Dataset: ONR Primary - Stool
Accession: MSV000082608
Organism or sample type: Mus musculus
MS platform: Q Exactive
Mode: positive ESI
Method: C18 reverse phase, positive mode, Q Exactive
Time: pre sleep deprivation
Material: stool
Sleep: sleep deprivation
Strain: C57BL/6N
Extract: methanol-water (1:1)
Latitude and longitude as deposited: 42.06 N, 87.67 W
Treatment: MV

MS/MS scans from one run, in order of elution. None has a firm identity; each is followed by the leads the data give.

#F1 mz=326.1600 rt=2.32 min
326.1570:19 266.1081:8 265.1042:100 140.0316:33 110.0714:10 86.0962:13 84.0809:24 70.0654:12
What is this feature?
Tentative composition C16H24NO6+. This spectrum alone may not be enough to confirm it.

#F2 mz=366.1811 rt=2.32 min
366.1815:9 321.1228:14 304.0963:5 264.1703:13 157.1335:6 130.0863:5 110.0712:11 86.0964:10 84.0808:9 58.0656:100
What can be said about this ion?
Losses from the precursor: C2H7N to 321.1228. Ranked ion formulas (unconfirmed): C21H24N3O3+, score 0.68. If right, neutral C21H23N3O3, [M+H]+. Assuming C21H24N3O3+: assigned ions: 321.1228 C19H17N2O3+, 157.1335 C8H17N2O+, 130.0863 C6H12NO2+, 110.0712 C5H8N3+, 86.0964 C5H12N+, 84.0808 C5H10N+, 58.0656 C3H8N+.

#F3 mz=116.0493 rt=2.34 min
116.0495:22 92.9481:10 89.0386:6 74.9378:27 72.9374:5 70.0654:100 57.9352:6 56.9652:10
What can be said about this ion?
Tentative composition C8H6N+. Possibly formed in the source. Much of the strong signal is not assigned to this ion.

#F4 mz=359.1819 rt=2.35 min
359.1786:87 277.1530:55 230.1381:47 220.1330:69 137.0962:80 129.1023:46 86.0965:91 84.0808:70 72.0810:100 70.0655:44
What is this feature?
Ranked ion formulas (unconfirmed): C16H27N2O7+, score 0.66. If right, neutral C16H26N2O7, [M+H]+. Assuming C16H27N2O7+: assigned ions: 230.1381 C11H20NO4+, 220.1330 C13H18NO2+, 137.0962 C9H13O+, 129.1023 C6H13N2O+, 86.0965 C5H12N+, 84.0808 C5H10N+, 72.0810 C4H10N+, 70.0655 C4H8N+.

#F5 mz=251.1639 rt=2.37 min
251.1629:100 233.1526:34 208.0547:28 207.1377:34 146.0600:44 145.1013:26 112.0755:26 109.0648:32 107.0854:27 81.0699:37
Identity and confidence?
Losses from the precursor: H2O to 233.1526. By mass alone: 145.1013 C11H13+, 109.0648 C7H9O+, 107.0854 C8H11+, 81.0699 C6H9+.

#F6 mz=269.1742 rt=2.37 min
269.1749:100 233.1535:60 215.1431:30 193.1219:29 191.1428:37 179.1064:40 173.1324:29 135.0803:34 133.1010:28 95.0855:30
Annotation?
Losses from the precursor: 2 H2O to 233.1535, 3 H2O to 215.1431. By mass alone: 135.0803 C9H11O+, 133.1010 C10H13+, 95.0855 C7H11+.

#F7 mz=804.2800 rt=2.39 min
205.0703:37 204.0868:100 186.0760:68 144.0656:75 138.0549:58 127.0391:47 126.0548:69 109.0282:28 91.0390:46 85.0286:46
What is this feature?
By mass alone: 144.0656 C6H10NO3+, 138.0549 C7H8NO2+, 127.0391 C6H7O3+, 126.0548 C6H8NO2+, 109.0282 C6H5O2+, 91.0390 C3H7O3+, 85.0286 C4H5O2+.

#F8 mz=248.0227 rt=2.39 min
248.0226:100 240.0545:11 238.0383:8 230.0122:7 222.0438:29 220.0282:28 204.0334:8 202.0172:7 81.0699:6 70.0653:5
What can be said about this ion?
Likely calcium adduct ion: CaC10H10NO4+. (p = 0.82)

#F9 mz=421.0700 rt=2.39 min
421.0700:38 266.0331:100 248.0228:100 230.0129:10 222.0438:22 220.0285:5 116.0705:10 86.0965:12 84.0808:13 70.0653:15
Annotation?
By mass alone: 116.0705 C5H10NO2+, 86.0965 C5H12N+, 84.0808 C5H10N+, 70.0653 C4H8N+.

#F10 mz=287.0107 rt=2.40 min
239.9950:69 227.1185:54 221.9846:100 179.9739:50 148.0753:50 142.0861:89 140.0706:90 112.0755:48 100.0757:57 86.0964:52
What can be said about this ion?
By mass alone: 86.0964 C5H12N+. Commonly read as 86.0964 (leucine or isoleucine immonium), though other structures fit.

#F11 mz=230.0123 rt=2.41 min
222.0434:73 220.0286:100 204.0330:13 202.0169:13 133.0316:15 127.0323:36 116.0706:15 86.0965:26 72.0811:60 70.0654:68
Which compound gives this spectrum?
Losses from the precursor: CO to 202.0169.

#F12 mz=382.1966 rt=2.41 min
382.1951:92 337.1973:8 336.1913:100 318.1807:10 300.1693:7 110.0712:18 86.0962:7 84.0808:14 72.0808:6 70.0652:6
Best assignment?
Likely formula C18H27N3O6 ([M+H]+, ion C18H28N3O6+). A better scan would help confirm this. (p = 0.83).
Annotated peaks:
70.0652: C4H8N+
72.0808: C4H10N+
84.0808: C5H10N+
86.0962: C5H12N+
110.0712: C5H8N3+
300.1693: C17H22N3O2+
318.1807: C17H24N3O3+
336.1913: C17H26N3O4+
382.1951: C18H28N3O6+ precursor

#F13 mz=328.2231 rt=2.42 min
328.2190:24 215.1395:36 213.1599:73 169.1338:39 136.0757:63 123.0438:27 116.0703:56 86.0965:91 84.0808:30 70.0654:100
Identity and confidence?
Likely formula C16H29N3O4 ([M+H]+, ion C16H30N3O4+). Likely class: Carboxylic acids and derivatives. (p = 0.83).
Candidates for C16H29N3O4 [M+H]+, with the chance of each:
Leu-Val-Pro, CC(C)CC(N)C(=O)NC(C(=O)N1CCCC1C(=O)O)C(C)C, p=0.06
Ile-Val-Pro, CCC(C)C(N)C(=O)NC(C(=O)N1CCCC1C(=O)O)C(C)C, p=0.05
not listed, p=0.89
Annotated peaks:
70.0654: C4H8N+
84.0808: C5H10N+
86.0965: C5H12N+
116.0703: C5H10NO2+
123.0438: C7H7O2+
136.0757: C8H10NO+
169.1338: C9H17N2O+
213.1599: C11H21N2O2+
215.1395: C10H19N2O3+

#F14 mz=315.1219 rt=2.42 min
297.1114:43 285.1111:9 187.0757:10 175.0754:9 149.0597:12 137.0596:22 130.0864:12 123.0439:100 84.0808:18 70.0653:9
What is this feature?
Losses from the precursor: H2O to 297.1114. By mass alone: 130.0864 C6H12NO2+, 123.0439 C7H7O2+, 84.0808 C5H10N+, 70.0653 C4H8N+. Commonly read as 84.0808 (lysine or pipecolate immonium), though other structures fit. Ranked ion formulas (unconfirmed): C13H20ClN4O3+, score 0.14.

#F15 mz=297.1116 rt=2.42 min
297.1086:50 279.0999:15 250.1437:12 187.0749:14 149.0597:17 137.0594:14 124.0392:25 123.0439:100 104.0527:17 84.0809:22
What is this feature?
By mass alone: 124.0392 C6H6NO2+, 123.0439 C7H7O2+, 84.0809 C5H10N+. Commonly read as 84.0809 (lysine or pipecolate immonium), though other structures fit.

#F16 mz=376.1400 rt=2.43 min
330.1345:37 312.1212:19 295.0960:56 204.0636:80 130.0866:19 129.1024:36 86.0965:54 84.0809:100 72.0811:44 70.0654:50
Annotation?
Ion formula C19H22NO7+; adduct and structure open. A better scan would help confirm this. (p = 0.90).
Annotated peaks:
70.0654: C4H8N+
72.0811: C4H10N+
84.0809: C5H10N+
86.0965: C5H12N+
130.0866: C6H12NO2+
295.0960: C18H15O4+
312.1212: C15H20O7+•
330.1345: C18H20NO5+

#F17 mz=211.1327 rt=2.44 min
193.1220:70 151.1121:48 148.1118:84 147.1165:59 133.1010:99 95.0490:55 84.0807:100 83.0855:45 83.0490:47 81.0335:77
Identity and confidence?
Losses from the precursor: H2O to 193.1220, C2H4O2 to 151.1121, CH2O2 + H2O to 147.1165. By mass alone: 151.1121 C10H15O+, 148.1118 C10H14N+, 147.1165 C11H15+, 133.1010 C10H13+, 95.0490 C6H7O+, 83.0855 C6H11+, 83.0490 C5H7O+, 81.0335 C5H5O+.

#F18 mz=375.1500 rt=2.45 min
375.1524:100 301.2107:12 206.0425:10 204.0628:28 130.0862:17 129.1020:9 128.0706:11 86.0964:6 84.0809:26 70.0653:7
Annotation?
By mass alone: 130.0862 C6H12NO2+, 129.1020 C6H13N2O+, 128.0706 C6H10NO2+, 86.0964 C5H12N+, 84.0809 C5H10N+, 70.0653 C4H8N+. Commonly read as 86.0964 (leucine or isoleucine immonium), 84.0809 (lysine or pipecolate immonium), 70.0653 (proline immonium), though other structures fit.

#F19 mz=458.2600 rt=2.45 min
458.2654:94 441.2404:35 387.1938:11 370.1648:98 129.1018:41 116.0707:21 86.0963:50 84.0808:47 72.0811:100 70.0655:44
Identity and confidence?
By mass alone: 116.0707 C5H10NO2+, 86.0963 C5H12N+, 84.0808 C5H10N+, 72.0811 C4H10N+, 70.0655 C4H8N+. Commonly read as 86.0963 (leucine or isoleucine immonium), 84.0808 (lysine or pipecolate immonium), 70.0655 (proline immonium), though other structures fit.

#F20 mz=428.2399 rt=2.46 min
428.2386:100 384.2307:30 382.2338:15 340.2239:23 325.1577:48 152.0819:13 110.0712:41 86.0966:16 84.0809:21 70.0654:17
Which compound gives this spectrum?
Losses from the precursor: CH2O2 to 382.2338. By mass alone: 152.0819 C7H10N3O+, 110.0712 C5H8N3+, 86.0966 C5H12N+, 84.0809 C5H10N+, 70.0654 C4H8N+. Commonly read as 110.0712 (histidine immonium), 86.0966 (leucine or isoleucine immonium), 84.0809 (lysine or pipecolate immonium), though other structures fit.

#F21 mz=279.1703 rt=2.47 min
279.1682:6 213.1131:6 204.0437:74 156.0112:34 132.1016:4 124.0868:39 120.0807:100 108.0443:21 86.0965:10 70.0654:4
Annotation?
Likely formula C15H22N2O3 ([M+H]+, ion C15H23N2O3+).

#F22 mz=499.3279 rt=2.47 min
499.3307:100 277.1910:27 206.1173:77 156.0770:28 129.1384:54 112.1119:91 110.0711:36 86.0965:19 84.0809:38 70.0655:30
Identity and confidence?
[M+H]+ of C28H42N4O4; a weak lead is O=C(CCc1ccccc1O)NCCCNCCCCNCCCNC(=O)CCc1ccccc1O or something close to it. Likely class: Phenols. (p = 0.51).
Candidates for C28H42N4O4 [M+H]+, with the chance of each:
O=C(CCc1ccccc1O)NCCCNCCCCNCCCNC(=O)CCc1ccccc1O, p=0.17
NCCCNCCCCN(CCCNC(=O)CCc1ccc(O)cc1)C(=O)CCc1ccc(O)cc1 (in silico), p=0.07
O=C(CCc1ccc(O)cc1)NCCCNCCCCNCCCNC(=O)CCc1ccc(O)cc1, p=0.04
not listed, p=0.72
Annotated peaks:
70.0655: C4H8N+
84.0809: C5H10N+
86.0965: C5H12N+
110.0711: C5H8N3+
112.1119: C7H14N+
129.1384: C7H17N2+
156.0770: C6H10N3O2+
206.1173: C12H16NO2+
277.1910: C16H25N2O2+
499.3307: C28H43N4O4+ precursor

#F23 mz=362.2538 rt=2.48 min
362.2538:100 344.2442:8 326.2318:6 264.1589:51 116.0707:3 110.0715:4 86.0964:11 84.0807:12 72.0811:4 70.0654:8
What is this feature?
Tentative composition C18H36NO6+. This spectrum alone may not be enough to confirm it. (p = 0.55).
Annotated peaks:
264.1589: C15H22NO3+
326.2318: C18H32NO4+
344.2442: C18H34NO5+
362.2538: C18H36NO6+ precursor

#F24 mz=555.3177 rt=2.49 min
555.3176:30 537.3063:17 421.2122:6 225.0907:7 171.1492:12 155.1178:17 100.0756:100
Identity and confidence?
Tentative composition C30H43N4O6+. A better scan would help confirm this. (p = 0.69).
Annotated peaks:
100.0756: C5H10NO+
155.1178: C8H15N2O+
171.1492: C9H19N2O+
225.0907: C15H13O2+
421.2122: C25H29N2O4+
537.3063: C30H41N4O5+
555.3176: C30H43N4O6+ precursor

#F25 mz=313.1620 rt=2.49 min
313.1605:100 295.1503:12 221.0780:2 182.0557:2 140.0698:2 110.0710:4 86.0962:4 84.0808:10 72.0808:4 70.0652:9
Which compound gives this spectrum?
Ranked ion formulas (unconfirmed): C12H21N6O4+, score 0.71. If right, neutral C12H20N6O4, [M+H]+. Assuming C12H21N6O4+: main product ions: 295.1503 C12H19N6O3+, 182.0557 C7H8N3O3+, 140.0698 C7H10NO2+, 110.0710 C5H8N3+, 86.0962 C5H12N+, 84.0808 C5H10N+, 72.0808 C4H10N+, 70.0652 C4H8N+.

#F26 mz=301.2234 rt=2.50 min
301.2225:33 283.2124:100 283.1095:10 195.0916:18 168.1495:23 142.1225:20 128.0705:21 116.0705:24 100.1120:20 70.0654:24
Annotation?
Losses from the precursor: H2O to 283.2124. Ranked ion formulas (unconfirmed): C14H29N4O3+, score 0.90. If right, neutral C14H28N4O3, [M+H]+. Assuming C14H29N4O3+: fragments: 283.2124 C14H27N4O2+, 168.1495 C9H18N3+, 142.1225 C8H16NO+, 128.0705 C6H10NO2+, 116.0705 C5H10NO2+, 100.1120 C6H14N+, 70.0654 C4H8N+.

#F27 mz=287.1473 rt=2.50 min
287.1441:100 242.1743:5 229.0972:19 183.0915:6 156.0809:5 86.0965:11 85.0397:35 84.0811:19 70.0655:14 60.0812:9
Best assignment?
By mass alone: 86.0965 C5H12N+, 85.0397 C3H5N2O+, 84.0811 C5H10N+, 70.0655 C4H8N+, 60.0812 C3H10N+. Commonly read as 86.0965 (leucine or isoleucine immonium), 84.0811 (lysine or pipecolate immonium), 70.0655 (proline immonium), though other structures fit.

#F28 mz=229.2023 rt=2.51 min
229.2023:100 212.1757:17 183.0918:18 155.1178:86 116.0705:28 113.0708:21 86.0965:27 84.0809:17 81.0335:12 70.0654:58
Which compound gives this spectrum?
Likely formula C11H24N4O ([M+H]+, ion C11H25N4O+). A better scan would help confirm this. (p = 0.86).
Candidates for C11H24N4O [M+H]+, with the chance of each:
NCCCNCCCCN1CCCNC1=O (in silico), p=0.14
N-(3-aminopropyl)-N'-(3-isocyanatopropyl)butane-1,4-diamine, NCCCNCCCCNCCCN=C=O, p=0.03
not listed, p=0.83
Annotated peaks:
70.0654: C4H8N+
81.0335: C5H5O+
84.0809: C5H10N+
86.0965: C5H12N+
113.0708: C5H9N2O+
155.1178: C8H15N2O+
212.1757: C11H22N3O+
229.2023: C11H25N4O+ precursor

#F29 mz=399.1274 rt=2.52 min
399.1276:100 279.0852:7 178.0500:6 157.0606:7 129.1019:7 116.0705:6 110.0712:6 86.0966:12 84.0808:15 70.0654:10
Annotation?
Tentatively Riboflavin, Cc1cc2nc3c(=O)[nH]c(=O)nc-3n(CC(O)C(O)C(O)CO)c2cc1C (C17H20N4O6, [M+Na]+). (p = 0.69).
Candidates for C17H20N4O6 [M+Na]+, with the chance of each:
Riboflavin, Cc1cc2nc3c(=O)[nH]c(=O)nc-3n(CC(O)C(O)C(O)CO)c2cc1C, p=0.69
not listed, p=0.31
Annotated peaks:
70.0654: C4H8N+
84.0808: C5H10N+
86.0966: C5H12N+
110.0712: C5H8N3+
116.0705: C5H10NO2+
129.1019: C6H13N2O+
157.0606: C6H9N2O3+
178.0500: C9H8NO3+
399.1276: C17H20N4NaO6+ precursor

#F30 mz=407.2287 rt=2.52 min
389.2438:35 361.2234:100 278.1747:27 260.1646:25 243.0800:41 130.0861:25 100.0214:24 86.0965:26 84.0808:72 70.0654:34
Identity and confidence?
Losses from the precursor: CH2O2 to 361.2234. By mass alone: 130.0861 C6H12NO2+, 86.0965 C5H12N+, 84.0808 C5H10N+, 70.0654 C4H8N+. Commonly read as 86.0965 (leucine or isoleucine immonium), 84.0808 (lysine or pipecolate immonium), 70.0654 (proline immonium), though other structures fit. Ranked ion formulas (unconfirmed): C20H31N4O5+, score 0.41.

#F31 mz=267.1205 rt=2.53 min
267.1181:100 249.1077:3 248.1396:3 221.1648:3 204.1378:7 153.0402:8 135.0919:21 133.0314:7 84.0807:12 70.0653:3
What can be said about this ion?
By mass alone: 135.0919 C8H11N2+, 84.0807 C5H10N+, 70.0653 C4H8N+. Commonly read as 84.0807 (lysine or pipecolate immonium), 70.0653 (proline immonium), though other structures fit. Ranked ion formulas (unconfirmed): C10H15N6O3+, score 0.32.

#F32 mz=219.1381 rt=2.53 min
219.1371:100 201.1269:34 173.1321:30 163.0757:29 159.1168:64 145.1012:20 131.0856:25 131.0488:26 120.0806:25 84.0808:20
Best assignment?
Losses from the precursor: H2O to 201.1269, CH2O2 to 173.1321, C4H8 to 163.0757, C2H4O2 to 159.1168. By mass alone: 173.1321 C13H17+, 159.1168 C12H15+, 145.1012 C11H13+, 131.0856 C10H11+, 84.0808 C5H10N+. Commonly read as 84.0808 (lysine or pipecolate immonium), though other structures fit.

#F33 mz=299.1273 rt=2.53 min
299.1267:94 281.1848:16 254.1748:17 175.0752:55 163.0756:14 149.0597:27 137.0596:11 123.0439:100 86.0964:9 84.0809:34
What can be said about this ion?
By mass alone: 123.0439 C7H7O2+, 86.0964 C5H12N+, 84.0809 C5H10N+. Commonly read as 84.0809 (lysine or pipecolate immonium), though other structures fit.

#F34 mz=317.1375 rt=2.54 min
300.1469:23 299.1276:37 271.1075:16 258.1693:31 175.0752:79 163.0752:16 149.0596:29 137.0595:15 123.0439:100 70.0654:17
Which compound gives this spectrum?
Losses from the precursor: H2O to 299.1276. By mass alone: 123.0439 C7H7O2+, 70.0654 C4H8N+. Commonly read as 70.0654 (proline immonium), though other structures fit.
